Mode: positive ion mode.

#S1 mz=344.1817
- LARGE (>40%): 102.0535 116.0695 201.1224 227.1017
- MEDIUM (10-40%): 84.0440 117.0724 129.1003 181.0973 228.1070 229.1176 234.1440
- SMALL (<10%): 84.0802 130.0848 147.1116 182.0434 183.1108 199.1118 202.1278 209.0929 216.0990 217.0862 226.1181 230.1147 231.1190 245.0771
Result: Main product ions: 227.1017 C10H15N2O4+, 116.0695 C5H10NO2+. [M+H]+ of C15H25N3O6; a weak lead is Glu-Val-Pro, CC(C)C(NC(=O)C(N)CCC(=O)O)C(=O)N1CCCC1C(=O)O or something close to it. Class: Carboxylic acids and derivatives. tR 37 s.
Possible structures for C15H25N3O6 [M+H]+ (probability): Glu-Val-Pro, CC(C)C(NC(=O)C(N)CCC(=O)O)C(=O)N1CCCC1C(=O)O: 0.53 | none of these: 0.47

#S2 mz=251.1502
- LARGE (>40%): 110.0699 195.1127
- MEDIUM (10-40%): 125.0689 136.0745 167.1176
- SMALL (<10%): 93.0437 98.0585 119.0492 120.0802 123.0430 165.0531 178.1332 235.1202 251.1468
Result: Ion C12H19N4O2+, likely [M+H]+ of C12H18N4O2; structure open. tR 28 s.
Possible structures (probability): Cyclo(histidyl-leucyl), CC(C)CC1NC(=O)C(Cc2cnc[nH]2)NC1=O as [M+H]+: 0.48 | Histidinyl-Leucine, CC(C)CC(NC(=O)C(N)Cc1c[nH]cn1)C(=O)O as [M+H-H2O]+: 0.03 | none of these: 0.49

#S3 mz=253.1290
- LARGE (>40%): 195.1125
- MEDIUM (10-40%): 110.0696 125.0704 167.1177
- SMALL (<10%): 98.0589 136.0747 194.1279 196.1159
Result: Tentative composition C11H17N4O3+. Another ion of the same compound would help confirm this. tR 29 s.

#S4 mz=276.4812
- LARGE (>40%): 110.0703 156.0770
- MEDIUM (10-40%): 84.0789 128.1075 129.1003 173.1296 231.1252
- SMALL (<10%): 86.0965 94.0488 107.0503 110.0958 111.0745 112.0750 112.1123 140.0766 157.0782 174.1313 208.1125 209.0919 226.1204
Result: No confident match or formula. tR 37 s.

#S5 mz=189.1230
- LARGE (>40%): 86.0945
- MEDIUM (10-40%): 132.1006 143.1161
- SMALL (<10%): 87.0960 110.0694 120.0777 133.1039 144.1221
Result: Precursor loses CH2O2 to 143.1161. The ion is C8H17N2O3+. This scan alone may not settle the call. Much of the strong signal is not assigned to this ion. tR 36 s.

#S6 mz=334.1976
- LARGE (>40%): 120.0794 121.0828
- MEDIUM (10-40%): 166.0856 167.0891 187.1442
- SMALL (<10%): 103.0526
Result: Ion C14H28N3O6+, likely [M+H]+ of C14H27N3O6; structure open. This scan alone may not settle the call. tR 31 s.

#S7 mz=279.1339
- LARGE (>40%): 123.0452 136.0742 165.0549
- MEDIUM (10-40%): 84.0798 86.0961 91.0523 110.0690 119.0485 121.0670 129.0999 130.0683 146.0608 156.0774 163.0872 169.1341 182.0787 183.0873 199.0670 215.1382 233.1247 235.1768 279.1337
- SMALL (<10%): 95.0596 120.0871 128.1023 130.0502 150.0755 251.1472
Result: Small ions: 169.1341 C9H17N2O+, 86.0961 C5H12N+, 84.0798 C5H10N+. Often a marker: 86.0961 (leucine or isoleucine immonium); isomers are possible. tR 34 s.

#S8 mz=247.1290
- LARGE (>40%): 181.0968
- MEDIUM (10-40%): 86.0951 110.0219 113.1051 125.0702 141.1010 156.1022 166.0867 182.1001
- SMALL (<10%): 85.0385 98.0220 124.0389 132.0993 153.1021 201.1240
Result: [M+H]+ of C10H18N2O5; a weak lead is aspartylleucine, CC(C)CC(NC(=O)C(N)CC(=O)O)C(=O)O or something close to it. Class: Carboxylic acids and derivatives. tR 35 s.

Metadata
Organism: Staphylococcus aureus
Acquired on: impact
Method: positive polarity, MS2
Time: 1.50 h
Strain: D712
Medium: CA-MHB
Project: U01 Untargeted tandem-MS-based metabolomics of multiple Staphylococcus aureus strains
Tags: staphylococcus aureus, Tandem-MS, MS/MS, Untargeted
